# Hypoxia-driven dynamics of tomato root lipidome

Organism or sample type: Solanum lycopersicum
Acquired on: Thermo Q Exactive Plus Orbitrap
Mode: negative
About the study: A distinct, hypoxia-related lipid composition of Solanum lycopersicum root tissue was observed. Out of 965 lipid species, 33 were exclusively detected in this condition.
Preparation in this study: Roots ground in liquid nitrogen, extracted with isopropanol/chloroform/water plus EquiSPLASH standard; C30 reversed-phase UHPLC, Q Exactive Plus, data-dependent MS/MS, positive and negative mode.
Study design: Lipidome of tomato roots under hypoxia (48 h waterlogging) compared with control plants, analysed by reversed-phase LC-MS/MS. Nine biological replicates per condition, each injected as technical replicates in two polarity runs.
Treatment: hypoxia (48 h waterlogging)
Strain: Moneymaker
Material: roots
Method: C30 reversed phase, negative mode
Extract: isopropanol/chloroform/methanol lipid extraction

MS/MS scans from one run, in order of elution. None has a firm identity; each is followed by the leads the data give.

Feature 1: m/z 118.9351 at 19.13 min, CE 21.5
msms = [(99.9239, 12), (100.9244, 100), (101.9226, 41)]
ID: Likely inorganic or metal-containing ion. A better scan would help confirm this. The spectrum may be mixed.

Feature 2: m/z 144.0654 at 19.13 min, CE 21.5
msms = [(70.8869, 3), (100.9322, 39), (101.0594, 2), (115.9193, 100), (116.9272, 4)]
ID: Likely inorganic or metal-containing ion.

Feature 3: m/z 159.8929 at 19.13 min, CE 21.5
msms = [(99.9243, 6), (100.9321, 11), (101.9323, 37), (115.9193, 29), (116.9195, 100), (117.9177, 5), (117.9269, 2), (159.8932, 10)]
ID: Likely inorganic or metal-containing ion. The spectrum may be mixed.

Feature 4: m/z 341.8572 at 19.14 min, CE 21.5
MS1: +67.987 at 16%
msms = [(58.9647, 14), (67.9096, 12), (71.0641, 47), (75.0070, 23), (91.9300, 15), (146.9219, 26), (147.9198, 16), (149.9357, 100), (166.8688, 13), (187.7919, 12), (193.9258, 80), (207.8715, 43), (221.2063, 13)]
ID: Likely inorganic or metal-containing ion.

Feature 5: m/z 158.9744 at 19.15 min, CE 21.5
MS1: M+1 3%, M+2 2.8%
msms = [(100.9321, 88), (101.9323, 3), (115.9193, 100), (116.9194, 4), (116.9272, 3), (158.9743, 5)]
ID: Likely inorganic or metal-containing ion.

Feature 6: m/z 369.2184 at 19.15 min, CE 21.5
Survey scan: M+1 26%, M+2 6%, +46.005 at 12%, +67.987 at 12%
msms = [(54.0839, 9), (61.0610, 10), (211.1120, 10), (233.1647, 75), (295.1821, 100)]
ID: Ion formula probably C22H29N2O3-.
Peak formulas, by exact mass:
- 295.1821 C19H23N2O-
- 211.1120 C15H15O-

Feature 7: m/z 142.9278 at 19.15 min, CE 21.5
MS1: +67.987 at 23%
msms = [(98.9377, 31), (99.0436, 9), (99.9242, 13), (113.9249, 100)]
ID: Likely inorganic or metal-containing ion.

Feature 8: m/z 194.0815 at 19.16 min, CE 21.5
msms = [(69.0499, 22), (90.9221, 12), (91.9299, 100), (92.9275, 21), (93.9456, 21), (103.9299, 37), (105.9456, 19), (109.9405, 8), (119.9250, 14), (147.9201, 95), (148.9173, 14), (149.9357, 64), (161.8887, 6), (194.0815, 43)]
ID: Likely inorganic or metal-containing ion. The spectrum may be mixed.

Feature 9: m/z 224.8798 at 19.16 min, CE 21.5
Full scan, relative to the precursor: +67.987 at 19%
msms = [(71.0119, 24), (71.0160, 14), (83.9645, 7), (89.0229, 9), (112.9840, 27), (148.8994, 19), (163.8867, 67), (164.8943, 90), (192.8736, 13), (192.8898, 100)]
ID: Likely inorganic or metal-containing ion.

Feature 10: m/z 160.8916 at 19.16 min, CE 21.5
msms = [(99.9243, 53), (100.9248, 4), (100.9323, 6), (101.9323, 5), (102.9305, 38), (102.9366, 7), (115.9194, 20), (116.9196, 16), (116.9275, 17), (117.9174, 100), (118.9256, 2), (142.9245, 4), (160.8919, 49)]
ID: Likely inorganic or metal-containing ion. The spectrum may be mixed.

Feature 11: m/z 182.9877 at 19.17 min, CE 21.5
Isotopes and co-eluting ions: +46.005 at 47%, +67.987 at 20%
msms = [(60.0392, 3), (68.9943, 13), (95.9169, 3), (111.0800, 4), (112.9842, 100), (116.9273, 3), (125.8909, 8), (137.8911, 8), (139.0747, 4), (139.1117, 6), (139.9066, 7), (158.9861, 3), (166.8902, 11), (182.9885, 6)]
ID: Likely inorganic or metal-containing ion.

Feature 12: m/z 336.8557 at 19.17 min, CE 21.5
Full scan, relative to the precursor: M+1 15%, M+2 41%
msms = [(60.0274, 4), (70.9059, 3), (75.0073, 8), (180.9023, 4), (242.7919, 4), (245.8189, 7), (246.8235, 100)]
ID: Likely inorganic or metal-containing ion.

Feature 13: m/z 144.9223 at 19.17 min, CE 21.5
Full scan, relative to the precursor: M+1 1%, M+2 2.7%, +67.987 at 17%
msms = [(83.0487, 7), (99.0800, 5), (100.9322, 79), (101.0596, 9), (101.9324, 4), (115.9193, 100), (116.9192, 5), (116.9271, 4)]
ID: Likely inorganic or metal-containing ion.

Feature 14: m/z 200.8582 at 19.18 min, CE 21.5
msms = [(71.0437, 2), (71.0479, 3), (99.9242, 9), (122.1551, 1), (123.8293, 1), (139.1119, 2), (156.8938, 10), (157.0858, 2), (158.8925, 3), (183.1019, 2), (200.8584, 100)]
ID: Likely inorganic or metal-containing ion.

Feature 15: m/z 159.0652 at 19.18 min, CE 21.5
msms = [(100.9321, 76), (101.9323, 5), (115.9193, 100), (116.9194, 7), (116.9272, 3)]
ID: Likely inorganic or metal-containing ion. The spectrum may be mixed.

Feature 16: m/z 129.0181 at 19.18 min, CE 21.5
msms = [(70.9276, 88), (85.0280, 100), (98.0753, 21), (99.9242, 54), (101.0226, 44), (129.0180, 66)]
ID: Likely inorganic or metal-containing ion. A better scan would help confirm this. The spectrum may be mixed.

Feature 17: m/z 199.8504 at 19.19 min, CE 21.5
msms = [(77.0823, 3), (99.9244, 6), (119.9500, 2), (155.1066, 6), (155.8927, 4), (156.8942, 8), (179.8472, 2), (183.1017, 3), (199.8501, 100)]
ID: Likely inorganic or metal-containing ion.

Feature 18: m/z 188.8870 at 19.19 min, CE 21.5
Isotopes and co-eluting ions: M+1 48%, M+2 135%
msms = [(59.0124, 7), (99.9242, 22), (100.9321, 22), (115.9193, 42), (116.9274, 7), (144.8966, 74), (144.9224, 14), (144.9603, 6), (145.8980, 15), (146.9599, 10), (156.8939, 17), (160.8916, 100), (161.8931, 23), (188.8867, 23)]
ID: Likely inorganic or metal-containing ion.

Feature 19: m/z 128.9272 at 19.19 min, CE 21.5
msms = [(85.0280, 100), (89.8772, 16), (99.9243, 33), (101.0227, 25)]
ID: Likely inorganic or metal-containing ion. A better scan would help confirm this. The spectrum may be mixed.

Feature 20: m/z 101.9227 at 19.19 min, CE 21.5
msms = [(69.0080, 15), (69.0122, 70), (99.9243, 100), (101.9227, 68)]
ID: Likely inorganic or metal-containing ion. A better scan would help confirm this. The spectrum may be mixed.

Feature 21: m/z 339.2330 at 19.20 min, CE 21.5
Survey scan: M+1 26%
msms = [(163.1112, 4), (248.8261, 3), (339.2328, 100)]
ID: Likely 2,2`-Methylenebis(6-tert-butyl-p-cresol), Cc1cc(Cc2cc(C)cc(C(C)(C)C)c2O)c(O)c(C(C)(C)C)c1 (C23H32O2, [M-H]-).

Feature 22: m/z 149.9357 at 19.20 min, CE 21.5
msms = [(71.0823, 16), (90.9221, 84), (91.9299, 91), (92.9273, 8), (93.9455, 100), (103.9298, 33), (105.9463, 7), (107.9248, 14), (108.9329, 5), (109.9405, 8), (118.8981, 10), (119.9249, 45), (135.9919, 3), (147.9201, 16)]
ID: Likely inorganic or metal-containing ion.

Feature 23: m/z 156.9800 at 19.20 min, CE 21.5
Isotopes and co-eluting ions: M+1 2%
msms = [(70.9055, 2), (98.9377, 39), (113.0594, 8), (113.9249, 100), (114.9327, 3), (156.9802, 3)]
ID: Likely inorganic or metal-containing ion.

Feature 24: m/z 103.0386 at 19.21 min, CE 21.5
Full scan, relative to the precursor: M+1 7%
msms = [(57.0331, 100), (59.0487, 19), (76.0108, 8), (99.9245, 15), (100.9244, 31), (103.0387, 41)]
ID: Mass differences fit CO2 to 59.0487, CH2O2 to 57.0331.

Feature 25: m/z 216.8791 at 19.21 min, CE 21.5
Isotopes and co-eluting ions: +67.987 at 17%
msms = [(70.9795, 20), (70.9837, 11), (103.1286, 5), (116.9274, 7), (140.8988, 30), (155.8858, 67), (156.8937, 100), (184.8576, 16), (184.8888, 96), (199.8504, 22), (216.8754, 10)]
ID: Likely inorganic or metal-containing ion.

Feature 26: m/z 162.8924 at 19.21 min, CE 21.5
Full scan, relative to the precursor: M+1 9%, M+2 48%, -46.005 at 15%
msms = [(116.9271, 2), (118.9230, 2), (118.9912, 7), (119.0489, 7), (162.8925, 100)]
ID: Likely inorganic or metal-containing ion. A better scan would help confirm this.

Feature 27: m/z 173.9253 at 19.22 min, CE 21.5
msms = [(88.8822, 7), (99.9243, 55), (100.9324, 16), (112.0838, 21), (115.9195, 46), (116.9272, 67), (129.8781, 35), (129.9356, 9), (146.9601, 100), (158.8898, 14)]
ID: Likely inorganic or metal-containing ion.

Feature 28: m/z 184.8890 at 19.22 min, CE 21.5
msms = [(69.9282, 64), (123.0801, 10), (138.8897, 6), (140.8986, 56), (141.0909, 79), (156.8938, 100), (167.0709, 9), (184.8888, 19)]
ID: Likely inorganic or metal-containing ion. A better scan would help confirm this. The spectrum may be mixed.

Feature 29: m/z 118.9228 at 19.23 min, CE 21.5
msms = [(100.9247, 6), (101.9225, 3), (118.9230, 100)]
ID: Likely inorganic or metal-containing ion. A better scan would help confirm this. The spectrum may be mixed.
